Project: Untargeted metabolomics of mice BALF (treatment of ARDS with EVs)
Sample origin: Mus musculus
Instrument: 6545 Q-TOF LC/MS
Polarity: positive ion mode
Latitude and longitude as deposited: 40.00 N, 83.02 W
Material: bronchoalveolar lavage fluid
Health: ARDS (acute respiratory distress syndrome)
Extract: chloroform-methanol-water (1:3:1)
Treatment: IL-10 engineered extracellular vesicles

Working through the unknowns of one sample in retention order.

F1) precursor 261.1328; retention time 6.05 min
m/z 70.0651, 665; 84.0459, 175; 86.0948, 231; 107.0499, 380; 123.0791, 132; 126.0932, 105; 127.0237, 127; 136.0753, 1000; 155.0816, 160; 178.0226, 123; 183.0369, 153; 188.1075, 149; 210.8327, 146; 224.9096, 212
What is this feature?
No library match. Formula: undetermined.

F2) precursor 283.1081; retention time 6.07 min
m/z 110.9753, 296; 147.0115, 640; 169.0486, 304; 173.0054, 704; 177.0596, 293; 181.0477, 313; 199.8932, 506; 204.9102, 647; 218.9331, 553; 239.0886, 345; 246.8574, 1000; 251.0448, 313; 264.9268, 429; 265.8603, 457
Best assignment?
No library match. Formula: undetermined.

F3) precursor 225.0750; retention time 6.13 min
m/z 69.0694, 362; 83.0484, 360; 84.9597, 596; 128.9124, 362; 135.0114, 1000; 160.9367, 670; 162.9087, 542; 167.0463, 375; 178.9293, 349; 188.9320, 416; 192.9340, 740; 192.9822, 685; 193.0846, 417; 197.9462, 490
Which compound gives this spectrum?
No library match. Formula: undetermined.

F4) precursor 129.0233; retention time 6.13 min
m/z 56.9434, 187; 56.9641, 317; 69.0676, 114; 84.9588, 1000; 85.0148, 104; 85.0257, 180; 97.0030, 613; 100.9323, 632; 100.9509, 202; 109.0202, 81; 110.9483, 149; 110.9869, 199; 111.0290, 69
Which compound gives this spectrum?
Reads as inorganic or metal-containing ion.

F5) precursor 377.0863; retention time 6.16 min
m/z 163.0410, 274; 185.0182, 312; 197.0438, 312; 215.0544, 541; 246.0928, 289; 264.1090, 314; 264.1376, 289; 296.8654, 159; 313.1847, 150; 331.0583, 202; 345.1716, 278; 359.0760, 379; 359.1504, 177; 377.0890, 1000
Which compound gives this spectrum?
[M+Na]+ of C16H18O9; a weak lead is Chlorogenic Acid, O=C(C=Cc1ccc(O)c(O)c1)OC1CC(O)(C(=O)O)CC(O)C1O or something close to it.

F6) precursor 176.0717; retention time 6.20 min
m/z 81.0339, 302 C5H5O+ loss of C5H5NO; 84.9598, 22; 129.9562, 30; 130.9650, 33; 136.9898, 8; 145.1584, 6; 160.0573, 61; 174.0159, 33; 176.0724, 1000 precursor
Best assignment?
Tentative composition C10H10NO2+.

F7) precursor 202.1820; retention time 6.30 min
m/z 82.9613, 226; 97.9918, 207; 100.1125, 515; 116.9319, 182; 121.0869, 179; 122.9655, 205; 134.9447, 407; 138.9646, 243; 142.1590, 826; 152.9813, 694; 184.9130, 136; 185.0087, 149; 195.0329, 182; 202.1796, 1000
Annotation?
Tentative composition C11H24NO2+.

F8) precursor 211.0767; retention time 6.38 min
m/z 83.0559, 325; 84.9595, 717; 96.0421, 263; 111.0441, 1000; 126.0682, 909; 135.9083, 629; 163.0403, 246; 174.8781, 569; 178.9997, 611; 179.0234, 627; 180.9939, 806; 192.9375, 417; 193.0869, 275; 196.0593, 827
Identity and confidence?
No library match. Formula: undetermined.

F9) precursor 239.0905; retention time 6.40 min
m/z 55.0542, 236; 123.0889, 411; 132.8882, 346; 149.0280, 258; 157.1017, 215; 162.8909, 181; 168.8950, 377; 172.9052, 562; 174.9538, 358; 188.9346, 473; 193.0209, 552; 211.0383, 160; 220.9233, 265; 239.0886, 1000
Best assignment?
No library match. Formula: undetermined.

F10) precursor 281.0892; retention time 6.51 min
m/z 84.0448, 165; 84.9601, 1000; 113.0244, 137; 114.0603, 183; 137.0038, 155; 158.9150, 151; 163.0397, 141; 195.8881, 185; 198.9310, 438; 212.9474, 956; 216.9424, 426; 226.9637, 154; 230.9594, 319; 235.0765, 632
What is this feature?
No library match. Formula: undetermined.

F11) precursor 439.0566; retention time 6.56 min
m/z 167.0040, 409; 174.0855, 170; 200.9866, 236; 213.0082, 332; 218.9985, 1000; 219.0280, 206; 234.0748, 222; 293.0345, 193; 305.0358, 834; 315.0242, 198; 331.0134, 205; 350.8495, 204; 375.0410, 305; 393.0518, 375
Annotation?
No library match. Formula: undetermined. Precursor loses CH2O2 to 393.0518, CH2O2 + H2O to 375.0410.

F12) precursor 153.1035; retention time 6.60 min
m/z 80.0468, 70; 84.9599, 100; 88.9534, 390; 93.0119, 74; 98.9778, 79; 105.0030, 76; 107.0574, 73; 109.0767, 374 C6H9N2+ loss of C2H4O; 121.0056, 180; 122.9708, 110; 124.9882, 92; 125.0806, 82; 135.0919, 1000 C8H11N2+ loss of H2O; 153.1038, 138 precursor
Annotation?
C8H13N2O+; most likely C8H12N2O as [M+H]+. No structure assigned.
Possible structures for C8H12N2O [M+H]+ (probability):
  1-(6,7-dihydro-5H-pyrrolo[1,2-a]imidazol-3-yl)ethanol, CC(O)c1cnc2n1CCC2: 0.05
  2-ethyl-1,4,5,6-tetrahydrocyclopenta[d]imidazol-4-ol, CCc1nc2c([nH]1)CCC2O: 0.05
  Cc1cncc(CCCO)n1 (in silico): 0.04
  other: 0.86

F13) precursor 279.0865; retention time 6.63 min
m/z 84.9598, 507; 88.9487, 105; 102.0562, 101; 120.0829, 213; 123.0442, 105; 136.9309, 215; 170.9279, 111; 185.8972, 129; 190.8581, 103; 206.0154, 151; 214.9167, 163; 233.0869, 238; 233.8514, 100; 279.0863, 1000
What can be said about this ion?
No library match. Formula: undetermined.

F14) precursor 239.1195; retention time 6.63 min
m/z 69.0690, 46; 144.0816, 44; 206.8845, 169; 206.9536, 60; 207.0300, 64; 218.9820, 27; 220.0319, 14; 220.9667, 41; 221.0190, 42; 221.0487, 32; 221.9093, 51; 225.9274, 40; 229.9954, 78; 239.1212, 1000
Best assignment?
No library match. Formula: undetermined.

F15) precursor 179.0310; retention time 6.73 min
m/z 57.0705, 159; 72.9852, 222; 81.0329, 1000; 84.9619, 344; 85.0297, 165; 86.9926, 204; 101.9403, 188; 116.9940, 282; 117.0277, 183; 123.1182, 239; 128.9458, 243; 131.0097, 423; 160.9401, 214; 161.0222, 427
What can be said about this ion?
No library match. Formula: undetermined.

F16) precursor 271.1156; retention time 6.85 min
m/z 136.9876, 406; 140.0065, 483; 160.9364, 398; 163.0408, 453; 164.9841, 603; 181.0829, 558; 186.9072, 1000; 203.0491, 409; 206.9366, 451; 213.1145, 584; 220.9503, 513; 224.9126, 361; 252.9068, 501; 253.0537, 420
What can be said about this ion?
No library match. Formula: undetermined.

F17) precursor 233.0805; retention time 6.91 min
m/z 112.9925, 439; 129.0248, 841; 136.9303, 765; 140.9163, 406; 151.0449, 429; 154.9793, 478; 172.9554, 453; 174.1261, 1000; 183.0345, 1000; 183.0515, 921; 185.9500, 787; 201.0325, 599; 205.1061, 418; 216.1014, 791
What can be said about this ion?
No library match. Formula: undetermined.

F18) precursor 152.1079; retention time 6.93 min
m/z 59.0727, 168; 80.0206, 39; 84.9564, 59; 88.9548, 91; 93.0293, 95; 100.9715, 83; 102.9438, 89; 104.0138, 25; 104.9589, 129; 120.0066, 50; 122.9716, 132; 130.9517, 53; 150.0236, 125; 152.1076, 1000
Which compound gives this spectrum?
Tentative composition C9H14NO+.

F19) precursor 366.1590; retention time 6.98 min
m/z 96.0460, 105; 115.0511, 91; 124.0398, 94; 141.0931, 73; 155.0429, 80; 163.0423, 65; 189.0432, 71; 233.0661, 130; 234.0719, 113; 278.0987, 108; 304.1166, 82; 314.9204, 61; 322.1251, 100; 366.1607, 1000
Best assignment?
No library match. Formula: undetermined.

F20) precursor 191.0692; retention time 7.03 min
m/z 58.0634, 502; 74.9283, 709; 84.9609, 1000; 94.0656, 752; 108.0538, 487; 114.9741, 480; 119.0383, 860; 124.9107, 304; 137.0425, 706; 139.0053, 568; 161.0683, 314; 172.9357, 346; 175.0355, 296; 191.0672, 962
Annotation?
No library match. Formula: undetermined.

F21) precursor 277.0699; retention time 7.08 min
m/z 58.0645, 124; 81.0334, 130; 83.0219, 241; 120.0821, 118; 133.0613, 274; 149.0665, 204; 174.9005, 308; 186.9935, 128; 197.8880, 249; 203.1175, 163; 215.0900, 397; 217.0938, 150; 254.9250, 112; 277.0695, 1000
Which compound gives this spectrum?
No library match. Formula: undetermined.

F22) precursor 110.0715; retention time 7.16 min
m/z 56.0497, 224 C3H6N+ loss of C2H2N2; 57.0440, 40 C2H5N2+ loss of C3H3N; 64.9681, 31; 69.0447, 427 C3H5N2+ loss of C2H3N; 82.0493, 50; 83.0591, 454; 83.0947, 10; 86.9633, 72; 95.0468, 135; 110.0702, 1000 precursor
Identity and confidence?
The ion is C5H8N3+.

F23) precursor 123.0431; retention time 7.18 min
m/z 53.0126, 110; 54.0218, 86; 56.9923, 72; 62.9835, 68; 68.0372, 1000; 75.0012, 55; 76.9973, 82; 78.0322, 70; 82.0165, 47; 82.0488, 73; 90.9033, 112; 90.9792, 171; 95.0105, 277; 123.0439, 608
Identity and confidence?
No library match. Formula: undetermined. Precursor loses C2H4 to 95.0105.

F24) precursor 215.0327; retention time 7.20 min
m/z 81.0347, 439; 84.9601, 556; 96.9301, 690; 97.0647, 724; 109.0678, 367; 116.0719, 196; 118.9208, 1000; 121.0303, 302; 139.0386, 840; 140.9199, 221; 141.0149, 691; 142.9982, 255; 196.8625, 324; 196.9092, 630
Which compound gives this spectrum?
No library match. Formula: undetermined.

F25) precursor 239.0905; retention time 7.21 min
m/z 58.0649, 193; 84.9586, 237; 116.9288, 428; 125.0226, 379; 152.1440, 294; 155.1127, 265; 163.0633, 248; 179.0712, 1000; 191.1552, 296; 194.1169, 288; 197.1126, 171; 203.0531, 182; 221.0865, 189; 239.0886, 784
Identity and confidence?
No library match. Formula: undetermined.

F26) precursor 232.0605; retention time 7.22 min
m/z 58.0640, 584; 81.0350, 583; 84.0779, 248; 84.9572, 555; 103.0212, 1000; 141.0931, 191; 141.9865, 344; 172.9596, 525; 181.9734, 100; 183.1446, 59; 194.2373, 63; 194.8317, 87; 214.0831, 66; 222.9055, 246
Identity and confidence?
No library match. Formula: undetermined.

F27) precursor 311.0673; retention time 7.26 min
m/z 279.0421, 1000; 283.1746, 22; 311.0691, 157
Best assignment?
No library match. Candidate ion formulas, none certain: C16H11N2O5+, score 0.37. Precursor loses CH4O to 279.0421.

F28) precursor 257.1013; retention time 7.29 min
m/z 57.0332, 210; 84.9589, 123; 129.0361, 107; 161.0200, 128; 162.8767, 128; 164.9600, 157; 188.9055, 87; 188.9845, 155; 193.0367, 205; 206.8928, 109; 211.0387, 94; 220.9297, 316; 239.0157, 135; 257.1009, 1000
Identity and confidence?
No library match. Formula: undetermined.

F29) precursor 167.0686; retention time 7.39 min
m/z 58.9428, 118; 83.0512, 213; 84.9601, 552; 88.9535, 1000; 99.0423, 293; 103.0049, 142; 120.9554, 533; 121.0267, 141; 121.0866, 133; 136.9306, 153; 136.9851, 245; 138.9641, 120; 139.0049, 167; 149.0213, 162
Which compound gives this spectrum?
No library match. Formula: undetermined. Precursor loses C2H6O to 121.0267.
